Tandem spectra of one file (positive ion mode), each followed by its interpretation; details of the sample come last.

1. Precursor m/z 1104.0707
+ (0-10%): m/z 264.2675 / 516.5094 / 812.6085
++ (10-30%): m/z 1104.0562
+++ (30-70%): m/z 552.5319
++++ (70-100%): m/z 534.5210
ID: Ion formula probably C70H139N2O6+. Much of the strong signal is not assigned to this ion. tR 437 s.

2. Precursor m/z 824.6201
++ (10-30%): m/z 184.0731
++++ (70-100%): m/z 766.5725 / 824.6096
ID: Ion C47H87NO8P+, likely [M+H]+ of C47H86NO8P; structure open. This scan alone may not settle the call. (p = 0.74). tR 404 s.
Peak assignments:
- 184.0731 C5H15NO4P+
- 766.5725 C44H81NO7P+ loss of C3H6O
- 824.6096 C47H87NO8P+ (precursor)

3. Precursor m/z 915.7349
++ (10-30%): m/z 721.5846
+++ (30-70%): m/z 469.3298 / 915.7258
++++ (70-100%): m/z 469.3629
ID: Ion formula probably C58H100NaO6+. Another ion of the same compound would help confirm this. (p = 0.68). tR 338 s.
Peak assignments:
- 469.3629 C29H50NaO3+

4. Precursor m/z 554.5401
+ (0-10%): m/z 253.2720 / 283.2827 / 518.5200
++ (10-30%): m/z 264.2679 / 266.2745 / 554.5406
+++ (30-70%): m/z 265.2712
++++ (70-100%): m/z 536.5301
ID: Ion formula probably C35H70NO3+. What was isolated is the M+2 isotope of that ion. tR 435 s.

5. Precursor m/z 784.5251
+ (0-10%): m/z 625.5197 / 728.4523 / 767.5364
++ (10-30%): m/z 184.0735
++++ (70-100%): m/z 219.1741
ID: Ion C48H70N3O6+, likely [M+H]+ of C48H69N3O6; structure open. Class: Benzene and substituted derivatives. (p = 0.74). tR 346 s.
Peak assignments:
- 184.0735 C9H12O4+•
- 219.1741 C15H23O+
Candidates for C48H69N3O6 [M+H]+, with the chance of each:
- Irganox 3114, CC(C)(C)c1cc(Cn2c(=O)n(Cc3cc(C(C)(C)C)c(O)c(C(C)(C)C)c3)c(=O)n(Cc3cc(C(C)(C)C)c(O)c(C(C)(C)C)c3)c2=O)cc(C(C)(C)C)c1O: 30%
- none of these: 70%

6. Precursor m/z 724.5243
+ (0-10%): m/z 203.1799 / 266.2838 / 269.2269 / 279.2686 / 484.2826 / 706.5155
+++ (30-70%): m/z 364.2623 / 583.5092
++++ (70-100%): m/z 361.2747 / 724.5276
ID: Tentatively the lipid PE O-36:5 (C41H74NO7P, [M+H]+). (p = 0.59). tR 404 s.
Peak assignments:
- 203.1799 C15H23+
- 266.2838 C18H36N+
- 279.2686 C19H35O+
- 361.2747 C23H37O3+
- 484.2826 C25H43NO6P+
- 583.5092 C39H67O3+
- 706.5155 C41H73NO6P+ loss of H2O
- 724.5276 C41H75NO7P+ (precursor)

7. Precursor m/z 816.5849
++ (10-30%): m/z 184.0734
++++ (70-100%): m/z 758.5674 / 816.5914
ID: The ion is C48H83NO7P+. This scan alone may not settle the call. tR 403 s.

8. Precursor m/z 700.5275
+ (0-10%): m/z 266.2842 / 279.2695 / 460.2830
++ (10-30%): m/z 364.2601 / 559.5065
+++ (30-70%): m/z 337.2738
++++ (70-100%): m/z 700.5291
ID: Tentatively the lipid PE O-34:3 (C39H74NO7P, [M+H]+). (p = 0.58). tR 412 s.
Peak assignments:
- 279.2695 C19H35O+
- 337.2738 C21H37O3+
- 364.2601 C18H39NO4P+
- 460.2830 C23H43NO6P+
- 559.5065 C37H67O3+
- 700.5291 C39H75NO7P+ (precursor)

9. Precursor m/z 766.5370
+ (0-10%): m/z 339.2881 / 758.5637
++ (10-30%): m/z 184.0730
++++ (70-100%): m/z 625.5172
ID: The ion is C43H77NO8P+. tR 395 s.

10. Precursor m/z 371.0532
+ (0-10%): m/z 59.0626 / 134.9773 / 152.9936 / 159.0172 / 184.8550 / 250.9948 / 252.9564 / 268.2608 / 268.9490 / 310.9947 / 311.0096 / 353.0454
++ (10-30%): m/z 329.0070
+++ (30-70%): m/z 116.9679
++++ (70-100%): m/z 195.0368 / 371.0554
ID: Likely metal adduct ion. (p = 0.78). tR 338 s.

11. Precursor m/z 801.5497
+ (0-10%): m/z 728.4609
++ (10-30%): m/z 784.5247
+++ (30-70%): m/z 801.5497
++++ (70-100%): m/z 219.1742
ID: [M+NH4]+ of C48H69N3O6; best candidate, uncertain: Irganox 3114, CC(C)(C)c1cc(Cn2c(=O)n(Cc3cc(C(C)(C)C)c(O)c(C(C)(C)C)c3)c(=O)n(Cc3cc(C(C)(C)C)c(O)c(C(C)(C)C)c3)c2=O)cc(C(C)(C)C)c1O. Class: Benzene and substituted derivatives. (p = 0.65). tR 352 s.
Peak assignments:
- 219.1742 C15H23O+
- 728.4609 C44H62N3O6+ loss of C4H11N
- 784.5247 C48H70N3O6+ loss of NH3
- 801.5497 C48H73N4O6+ (precursor)
Candidates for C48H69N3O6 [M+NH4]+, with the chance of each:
- Irganox 3114, CC(C)(C)c1cc(Cn2c(=O)n(Cc3cc(C(C)(C)C)c(O)c(C(C)(C)C)c3)c(=O)n(Cc3cc(C(C)(C)C)c(O)c(C(C)(C)C)c3)c2=O)cc(C(C)(C)C)c1O: 65%
- none of these: 35%

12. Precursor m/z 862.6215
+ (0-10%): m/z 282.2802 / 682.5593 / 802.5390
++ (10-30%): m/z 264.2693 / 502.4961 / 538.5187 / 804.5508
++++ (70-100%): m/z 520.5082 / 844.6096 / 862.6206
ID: Tentatively the lipid Hex2Cer 34:1;O2 (C46H87NO13, [M+H]+). (p = 0.67). tR 358 s.
Peak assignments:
- 264.2693 C18H34N+
- 502.4961 C34H64NO+
- 520.5082 C34H66NO2+
- 538.5187 C34H68NO3+
- 804.5508 C42H78NO13+ loss of C4H10
- 844.6096 C46H86NO12+ loss of H2O
- 862.6206 C46H88NO13+ (precursor)

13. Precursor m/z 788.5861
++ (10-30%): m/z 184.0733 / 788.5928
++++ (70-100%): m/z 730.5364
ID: Ion formula probably C42H83N3O8P+. (p = 0.58). tR 346 s.
Peak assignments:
- 184.0733 C5H15NO4P+
- 730.5364 C40H77NO8P+ loss of C2H6N2
- 788.5928 C42H83N3O8P+ (precursor)
Candidates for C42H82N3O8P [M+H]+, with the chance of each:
- CCCCCCCCCCCCCCCC(=O)OCC(COP(=O)([O-])OCC[N+](C)(C)C)OC(=O)CCCCCCCCCCCCC1(CCCC)N=N1: 14%
- CCCCCCCCCCCCCCCCCC(=O)OCC(COP(=O)([O-])OCC[N+](C)(C)C)OC(=O)CCCCCCCCCCC1(CCCC)N=N1: 5%
- CCCCCCCCCCCCCCCCCC(=O)OCC(COP(=O)([O-])OCC[N+](C)(C)C)OC(=O)CCCCC1(CCCCCCCCCC)N=N1: 3%
- none of these: 78%

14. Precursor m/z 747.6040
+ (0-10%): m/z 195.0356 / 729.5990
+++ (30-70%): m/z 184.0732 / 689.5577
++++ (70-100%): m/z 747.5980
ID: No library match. Ranked ion formulas (unconfirmed): C45H83N2O4S+ (95% of fragment height). tR 341 s.

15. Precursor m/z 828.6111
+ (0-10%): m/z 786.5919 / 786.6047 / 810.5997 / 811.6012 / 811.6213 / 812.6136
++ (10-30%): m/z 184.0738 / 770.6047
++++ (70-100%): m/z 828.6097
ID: Tentatively the lipid PC 38:3;O (C46H86NO9P, [M+H]+). (p = 0.65). tR 421 s.
Peak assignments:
- 184.0738 C5H15NO4P+
- 770.6047 C44H85NO7P+ loss of C2H2O2
- 786.6047 C44H85NO8P+ loss of C2H2O
- 810.5997 C46H85NO8P+ loss of H2O
- 828.6097 C46H87NO9P+ (precursor)

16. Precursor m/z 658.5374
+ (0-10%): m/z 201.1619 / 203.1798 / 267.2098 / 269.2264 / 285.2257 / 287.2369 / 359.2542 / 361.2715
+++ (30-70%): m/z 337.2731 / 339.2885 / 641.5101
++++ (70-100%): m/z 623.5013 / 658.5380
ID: Ion formula probably C41H72NO5+. tR 443 s.
Peak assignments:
- 203.1798 C15H23+
- 267.2098 C20H27+
- 269.2264 C20H29+
- 287.2369 C20H31O+
- 337.2731 C21H37O3+
- 339.2885 C21H39O3+
- 361.2715 C23H37O3+
- 623.5013 C41H67O4+ loss of H2O + NH3
- 641.5101 C41H69O5+ loss of NH3
- 658.5380 C41H72NO5+ (precursor)

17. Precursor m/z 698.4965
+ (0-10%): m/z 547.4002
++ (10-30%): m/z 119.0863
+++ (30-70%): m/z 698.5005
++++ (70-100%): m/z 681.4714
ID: Ion formula probably C42H68NO7+. (p = 0.58). tR 374 s.
Peak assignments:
- 119.0863 C9H11+
- 547.4002 C33H55O6+
- 681.4714 C42H65O7+ loss of NH3
- 698.5005 C42H68NO7+ (precursor)
Candidates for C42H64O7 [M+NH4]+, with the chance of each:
- CCCCCCCCCCCCCCCCCC(=O)OCC(O)C1OC(c2ccc(C)c(C)c2)OC2COC(c3ccc(C)c(C)c3)OC21: 14%
- none of these: 86%

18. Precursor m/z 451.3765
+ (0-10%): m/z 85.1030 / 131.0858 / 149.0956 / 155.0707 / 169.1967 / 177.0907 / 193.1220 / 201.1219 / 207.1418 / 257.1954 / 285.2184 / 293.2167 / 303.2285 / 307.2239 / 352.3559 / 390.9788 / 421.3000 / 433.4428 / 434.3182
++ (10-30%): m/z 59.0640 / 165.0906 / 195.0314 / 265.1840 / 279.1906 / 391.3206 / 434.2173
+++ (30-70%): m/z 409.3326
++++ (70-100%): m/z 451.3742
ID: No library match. Formula: undetermined. Neutral losses: C3H6 to 409.3326. By mass alone: 131.0858 C10H11+. tR 339 s.

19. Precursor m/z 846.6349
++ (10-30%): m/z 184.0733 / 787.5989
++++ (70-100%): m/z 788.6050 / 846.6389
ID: Tentatively the lipid PC O-42:7 (C50H88NO7P, [M+H]+). This scan alone may not settle the call. (p = 0.69). tR 429 s.
Peak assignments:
- 184.0733 C5H15NO4P+
- 787.5989 C48H84O6P+ loss of C2H5NO
- 788.6050 C48H85O6P+•
- 846.6389 C50H89NO7P+ (precursor)

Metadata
Study design: Serum from breast cancer patients was profiled by untargeted metabolomics and lipidomics before and after 3 months of aromatase inhibitor therapy. Half of the patients stopped treatment within 6 months because of arthralgia; the other half stayed on therapy for at least 24 months without significant arthralgia. The aim is to find the effects of therapy and profile changes linked to symptoms.
Method: positive mode
Run type: pooled QC
Project: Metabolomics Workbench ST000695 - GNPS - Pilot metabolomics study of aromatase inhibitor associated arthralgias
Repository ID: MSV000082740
